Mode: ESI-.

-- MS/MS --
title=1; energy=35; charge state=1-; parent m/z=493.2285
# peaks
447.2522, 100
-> Tentative composition C22H37O12-. Another ion of the same compound would help confirm this. Some main peaks are unassigned, so the spectrum may be mixed. Eluted at 49.6 min.

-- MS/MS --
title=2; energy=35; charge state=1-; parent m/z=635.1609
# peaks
284.0146, 20
299.0984, 100 (C10H19O10-)
341.1624, 5
473.1346, 4
575.2809, 28
593.2217, 23
-> Tentative composition C29H31O16-. This scan alone may not settle the call. (p = 0.88). Eluted at 49.0 min.
Chance of each structure for C29H32O16 [M-H]-: COc1ccc(-c2cc(=O)c3c(O)cc(OC4OC(COC(C)=O)C(O)C(O)C4OC4OCC(O)(CO)C4O)cc3o2)cc1O (0.08) | COc1cc(-c2cc(=O)c3c(O)cc(OC4OC(COC(C)=O)C(O)C(O)C4OC4OCC(O)(CO)C4O)cc3o2)ccc1O (0.04) | COc1ccc(-c2cc(=O)c3c(OC4OCC(O)(CO)C4O)cc(OC4OC(COC(C)=O)C(O)C(O)C4O)cc3o2)cc1O (0.04) | none of these (0.84)

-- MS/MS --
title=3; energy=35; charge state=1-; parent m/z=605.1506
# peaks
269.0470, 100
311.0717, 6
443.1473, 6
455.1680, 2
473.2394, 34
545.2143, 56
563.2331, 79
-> Tentative composition C28H29O15-. This scan alone may not settle the call. Some main peaks are unassigned, so the spectrum may be mixed. Eluted at 49.2 min.

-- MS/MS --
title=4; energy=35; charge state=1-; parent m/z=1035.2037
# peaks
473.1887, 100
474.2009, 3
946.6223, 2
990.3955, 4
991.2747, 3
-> Tentative composition C48H43O26-. Eluted at 50.1 min.

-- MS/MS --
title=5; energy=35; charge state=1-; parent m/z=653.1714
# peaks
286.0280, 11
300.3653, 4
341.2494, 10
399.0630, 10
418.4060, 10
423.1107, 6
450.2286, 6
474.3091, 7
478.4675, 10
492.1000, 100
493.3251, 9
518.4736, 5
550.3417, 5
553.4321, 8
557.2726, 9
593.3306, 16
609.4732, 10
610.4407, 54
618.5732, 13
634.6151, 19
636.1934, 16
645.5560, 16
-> Ion formula C29H33O17-; adduct and structure open. Some main peaks are unassigned, so the spectrum may be mixed. Eluted at 49.9 min.

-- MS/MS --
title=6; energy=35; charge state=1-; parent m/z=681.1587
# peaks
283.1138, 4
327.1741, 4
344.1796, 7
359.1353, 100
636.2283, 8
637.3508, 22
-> Ranked ion formulas (unconfirmed): C30H34O16P-, score 0.63. Top candidate: [M-H]- of C30H35O16P. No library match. Eluted at 48.5 min.

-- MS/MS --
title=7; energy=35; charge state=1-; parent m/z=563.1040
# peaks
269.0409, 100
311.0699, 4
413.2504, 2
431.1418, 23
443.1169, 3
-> Tentative composition C25H23O15-. (p = 0.54). Eluted at 50.0 min.

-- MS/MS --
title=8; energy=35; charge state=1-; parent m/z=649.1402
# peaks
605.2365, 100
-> Tentative composition C29H29O17-. This scan alone may not settle the call. Some main peaks are unassigned, so the spectrum may be mixed. Eluted at 48.5 min.

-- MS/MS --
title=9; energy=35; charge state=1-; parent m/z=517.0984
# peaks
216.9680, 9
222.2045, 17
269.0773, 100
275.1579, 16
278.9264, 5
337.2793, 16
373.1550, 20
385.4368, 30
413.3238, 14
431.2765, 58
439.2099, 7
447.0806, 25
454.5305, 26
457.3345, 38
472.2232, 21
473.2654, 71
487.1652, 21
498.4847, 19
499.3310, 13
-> Tentative composition C24H21O13-. Another ion of the same compound would help confirm this. Some main peaks are unassigned, so the spectrum may be mixed. Eluted at 50.0 min.

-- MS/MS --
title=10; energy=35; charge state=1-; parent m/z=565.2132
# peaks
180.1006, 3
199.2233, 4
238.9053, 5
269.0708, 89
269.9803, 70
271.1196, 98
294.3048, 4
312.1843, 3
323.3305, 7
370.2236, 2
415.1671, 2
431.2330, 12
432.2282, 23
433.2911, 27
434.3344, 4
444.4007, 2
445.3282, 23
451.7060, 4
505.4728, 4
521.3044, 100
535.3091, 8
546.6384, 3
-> Tentative composition C24H37O15-. Some main peaks are unassigned, so the spectrum may be mixed. Eluted at 49.3 min.

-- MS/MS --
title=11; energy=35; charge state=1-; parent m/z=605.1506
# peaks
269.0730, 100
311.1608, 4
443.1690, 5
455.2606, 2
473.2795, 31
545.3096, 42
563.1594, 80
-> Ion formula C28H29O15-; adduct and structure open. This scan alone may not settle the call. Some main peaks are unassigned, so the spectrum may be mixed. Eluted at 48.6 min.

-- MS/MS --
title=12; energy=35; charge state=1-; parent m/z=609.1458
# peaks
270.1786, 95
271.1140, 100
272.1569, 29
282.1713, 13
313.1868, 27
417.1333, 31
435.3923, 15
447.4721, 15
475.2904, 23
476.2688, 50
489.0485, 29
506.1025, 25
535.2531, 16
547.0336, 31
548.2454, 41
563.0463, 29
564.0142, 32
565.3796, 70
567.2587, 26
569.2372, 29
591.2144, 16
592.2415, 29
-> Tentative composition C27H29O16-. Some main peaks are unassigned, so the spectrum may be mixed. Eluted at 49.7 min.

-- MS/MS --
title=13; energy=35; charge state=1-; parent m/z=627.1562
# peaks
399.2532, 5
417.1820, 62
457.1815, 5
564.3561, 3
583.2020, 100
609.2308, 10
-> Tentative composition C27H31O17-. Another ion of the same compound would help confirm this. Some main peaks are unassigned, so the spectrum may be mixed. Eluted at 49.5 min.

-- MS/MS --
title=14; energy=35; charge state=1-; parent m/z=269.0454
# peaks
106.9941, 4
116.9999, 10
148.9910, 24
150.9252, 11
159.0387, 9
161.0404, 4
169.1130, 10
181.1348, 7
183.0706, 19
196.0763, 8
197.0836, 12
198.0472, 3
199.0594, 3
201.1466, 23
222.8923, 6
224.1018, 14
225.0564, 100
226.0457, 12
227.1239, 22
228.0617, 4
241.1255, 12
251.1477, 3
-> Ion C15H9O5-, likely [M-H]- of C15H10O5; structure open. Eluted at 50.1 min.

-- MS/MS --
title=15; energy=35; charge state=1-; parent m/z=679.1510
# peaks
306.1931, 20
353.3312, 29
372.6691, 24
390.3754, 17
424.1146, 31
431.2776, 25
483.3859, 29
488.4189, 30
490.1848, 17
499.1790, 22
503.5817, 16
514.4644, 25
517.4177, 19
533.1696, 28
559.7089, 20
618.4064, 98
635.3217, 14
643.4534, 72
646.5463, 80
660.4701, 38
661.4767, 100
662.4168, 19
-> Tentative composition C30H31O18-. This scan alone may not settle the call. Some main peaks are unassigned, so the spectrum may be mixed. Eluted at 49.6 min.

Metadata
Listed for the study as a whole: Petroselinum crispum, blank sample
MS platform: LTQ-FT (Thermo Fisher Scientific)
Sample: tissue: root; cultivar: Paramount; organism: Petroselinum crispum; treatment: cultivation shelf grown
Title: LC-MS analysis of parsley
Repository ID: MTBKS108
